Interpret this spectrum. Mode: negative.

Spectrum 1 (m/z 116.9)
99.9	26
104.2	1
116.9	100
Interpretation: Likely inorganic or metal-containing ion. A better scan would help confirm this. Elutes at 7.8 min. Collision energy 30.

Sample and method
MS platform: Thermo Q Exactive HF hybrid Orbitrap
Sample metadata: run type: pooled QC; material: HEK cells; chromatography: HILIC; XBridge BEH Amide (100 x 2.1mm,2.5um)
Data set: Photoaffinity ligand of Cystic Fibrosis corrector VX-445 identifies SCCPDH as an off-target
